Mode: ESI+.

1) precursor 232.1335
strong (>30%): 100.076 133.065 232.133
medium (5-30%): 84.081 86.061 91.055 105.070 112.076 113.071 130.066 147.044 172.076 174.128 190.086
Likely formula C14H17NO2 ([M+H]+, ion C14H18NO2+). Estimated probability 0.86. RT 2.7 min.
Peak formulas, by exact mass: m/z 84.081 C5H10N+ loss of C9H8O2 | m/z 86.061 C4H8NO+ loss of C10H10O | m/z 91.055 C7H7+ loss of C7H11NO2 | m/z 100.076 C5H10NO+ loss of C9H8O | m/z 105.070 C8H9+ loss of C6H9NO2 | m/z 112.076 C6H10NO+ loss of C8H8O | m/z 130.066 C9H8N+ loss of C5H10O2 | m/z 133.065 C9H9O+ loss of C5H9NO | m/z 147.044 C9H7O2+ loss of C5H11N | m/z 172.076 C11H10NO+ loss of C3H8O | m/z 174.128 C12H16N+ loss of C2H2O2 | m/z 190.086 C11H12NO2+ loss of C3H6 | m/z 232.133 C14H18NO2+ precursor
Chance of each structure for C14H17NO2 [M+H]+: CC(C)=CC(=O)NC1c2ccccc2CC1O (7%) | CC=C(C)C(=O)NC1c2ccccc2CC1O (6%) | O=C(NC1c2ccccc2CC1O)C1CCC1 (5%) | CC1(C(=O)NC2c3ccccc3CC2O)CC1 (4%) | not listed (78%)

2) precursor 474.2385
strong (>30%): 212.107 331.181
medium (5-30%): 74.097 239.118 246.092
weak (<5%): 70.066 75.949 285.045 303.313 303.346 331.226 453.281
By mass alone: 74.097 C4H12N+. Candidate ion formulas, none certain: C28H32N3O4+ 0.18. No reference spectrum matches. RT 4.5 min.

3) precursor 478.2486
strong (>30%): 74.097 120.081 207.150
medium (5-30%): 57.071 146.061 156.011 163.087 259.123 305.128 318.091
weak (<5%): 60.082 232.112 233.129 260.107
By mass alone: 163.087 C9H11N2O+, 120.081 C8H10N+, 74.097 C4H12N+. Often a marker: 120.081 (phenylalanine immonium); isomers are possible. No formula scored well. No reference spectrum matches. RT 3.2 min.

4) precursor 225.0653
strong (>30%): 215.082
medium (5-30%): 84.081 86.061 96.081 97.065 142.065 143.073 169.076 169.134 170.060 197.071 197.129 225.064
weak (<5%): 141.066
Precursor loses CO to 197.071. By mass alone: 142.065 C10H8N+, 86.061 C4H8NO+, 84.081 C5H10N+. No formula scored well. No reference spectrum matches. RT 2.3 min.

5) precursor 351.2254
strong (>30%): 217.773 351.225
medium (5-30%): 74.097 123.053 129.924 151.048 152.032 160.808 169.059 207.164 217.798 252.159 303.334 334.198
Ion formula probably C17H32N2NaO4+. RT 4.4 min.

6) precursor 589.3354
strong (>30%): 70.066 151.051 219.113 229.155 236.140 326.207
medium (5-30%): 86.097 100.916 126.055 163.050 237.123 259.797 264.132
Likely formula C29H44N6O7 ([M+H]+, ion C29H45N6O7+). Estimated probability 0.81. RT 3.1 min.
Peak formulas, by exact mass: m/z 70.066 C4H8N+ | m/z 86.097 C5H12N+ | m/z 126.055 C6H8NO2+ | m/z 151.051 C7H7N2O2+ | m/z 163.050 C8H7N2O2+ | m/z 219.113 C12H15N2O2+ | m/z 229.155 C11H21N2O3+ | m/z 236.140 C12H18N3O2+ | m/z 237.123 C12H17N2O3+ | m/z 326.207 C16H28N3O4+

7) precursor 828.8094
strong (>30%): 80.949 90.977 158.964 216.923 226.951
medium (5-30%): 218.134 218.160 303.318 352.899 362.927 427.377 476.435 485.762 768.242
Probably not a sample metabolite as such: salt cluster ion, C11H11O22ClNa13+. Estimated probability 0.81. RT 6.7 min.

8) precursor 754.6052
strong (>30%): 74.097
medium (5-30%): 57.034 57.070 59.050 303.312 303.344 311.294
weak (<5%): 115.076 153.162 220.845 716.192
By mass alone: 57.070 C4H9+, 57.034 C3H5O+. No formula scored well. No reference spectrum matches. RT 5.8 min.

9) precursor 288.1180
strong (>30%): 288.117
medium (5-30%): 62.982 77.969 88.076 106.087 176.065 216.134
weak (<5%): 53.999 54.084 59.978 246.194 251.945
By mass alone: 106.087 C4H12NO2+, 88.076 C4H10NO+. No formula scored well. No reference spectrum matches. RT 3.8 min.

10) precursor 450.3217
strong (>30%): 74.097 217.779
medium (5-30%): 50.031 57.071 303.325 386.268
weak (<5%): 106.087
Ion formula probably C26H44NO5+. Estimated probability 0.52. RT 5.1 min.
Peak formulas, by exact mass: m/z 57.071 C4H9+ | m/z 74.097 C4H12N+

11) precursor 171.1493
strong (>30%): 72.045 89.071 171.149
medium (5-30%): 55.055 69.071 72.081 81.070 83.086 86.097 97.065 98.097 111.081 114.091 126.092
Likely formula C9H18N2O ([M+H]+, ion C9H19N2O+). Estimated probability 0.90. RT 4.3 min.
Peak formulas, by exact mass: m/z 55.055 C4H7+ loss of C5H12N2O | m/z 69.071 C5H9+ loss of C4H10N2O | m/z 72.045 C3H6NO+ loss of C6H13N | m/z 72.081 C4H10N+ loss of C5H9NO | m/z 81.070 C6H9+ loss of C3H10N2O | m/z 83.086 C6H11+ loss of C3H8N2O | m/z 86.097 C5H12N+ loss of C4H7NO | m/z 89.071 C3H9N2O+ loss of C6H10 | m/z 97.065 C6H9O+ loss of C3H10N2 | m/z 98.097 C6H12N+ loss of C3H7NO | m/z 111.081 C7H11O+ loss of C2H8N2 | m/z 114.091 C6H12NO+ loss of C3H7N | m/z 126.092 C7H12NO+ loss of C2H7N | m/z 171.149 C9H19N2O+ precursor
Chance of each structure for C9H18N2O [M+H]+: 3-Cyclohexyl-1,1-dimethylurea, CN(C)C(=O)NC1CCCCC1 (23%) | not listed (77%)

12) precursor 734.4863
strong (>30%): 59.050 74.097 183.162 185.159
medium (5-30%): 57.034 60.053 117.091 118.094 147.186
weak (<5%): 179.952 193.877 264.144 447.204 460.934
By mass alone: 117.091 C6H13O2+, 74.097 C4H12N+, 57.034 C3H5O+. No formula scored well. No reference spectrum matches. RT 4.7 min.

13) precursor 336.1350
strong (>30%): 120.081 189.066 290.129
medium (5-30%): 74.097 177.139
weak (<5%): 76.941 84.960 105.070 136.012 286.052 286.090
Precursor loses CH2O2 to 290.129. Candidate ion formulas, none certain: C19H18N3O3+ 0.78. The first would be C19H17N3O3 as [M+H]+. Assuming C19H18N3O3+: fragments: 290.129 C18H16N3O+, 189.066 C10H9N2O2+, 120.081 C8H10N+. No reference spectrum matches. RT 3.9 min.

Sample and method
Organism or sample type: Bacillus subtilis
Study design: Bacillus subtilis was exposed to the antibiotics sulfamethoxazole and sulfadimethoxine and the pesticide asulam to look for biotransformation products. Chemical proportionality analysis was used to link parent compounds to their metabolites. Controls without xenobiotic were run alongside.
This injection: treatment: asulam
Data set: ChemProp2-Xenobiotic Metabolism
Keywords: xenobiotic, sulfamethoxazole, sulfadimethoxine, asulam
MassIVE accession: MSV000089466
